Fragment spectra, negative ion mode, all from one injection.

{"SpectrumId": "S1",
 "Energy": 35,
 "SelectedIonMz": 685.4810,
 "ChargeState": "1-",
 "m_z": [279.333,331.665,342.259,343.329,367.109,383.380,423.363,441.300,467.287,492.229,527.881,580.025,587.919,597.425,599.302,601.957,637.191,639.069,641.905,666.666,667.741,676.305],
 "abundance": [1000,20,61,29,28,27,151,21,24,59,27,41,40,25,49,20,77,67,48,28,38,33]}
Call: Tentative composition C38H70O8P-. Some main peaks are unassigned, so the spectrum may be mixed. Observed at 5356 s.

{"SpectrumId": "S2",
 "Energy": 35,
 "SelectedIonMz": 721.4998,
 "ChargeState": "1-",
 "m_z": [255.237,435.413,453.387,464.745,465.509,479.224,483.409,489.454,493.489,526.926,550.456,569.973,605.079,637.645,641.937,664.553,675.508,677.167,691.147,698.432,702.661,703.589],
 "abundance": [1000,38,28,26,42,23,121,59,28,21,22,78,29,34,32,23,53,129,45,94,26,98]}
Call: Tentative composition C38H74O10P-. Some main peaks are unassigned, so the spectrum may be mixed. Observed at 5362 s.

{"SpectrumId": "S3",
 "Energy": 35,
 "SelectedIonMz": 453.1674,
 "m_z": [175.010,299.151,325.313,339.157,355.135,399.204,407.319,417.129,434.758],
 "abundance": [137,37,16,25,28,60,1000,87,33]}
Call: Tentative composition C23H30ClO7-. This ion alone may not settle the call. Some main peaks are unassigned, so the spectrum may be mixed. The spectrum may be mixed. Observed at 5362 s.

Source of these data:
Listed for the study as a whole: Petroselinum crispum, blank sample
Acquired on: LTQ-FT (Thermo Fisher Scientific)
Run details: cultivar: Paramount; treatment: cultivation shelf grown; tissue: root
Data set: LC-MS analysis of parsley
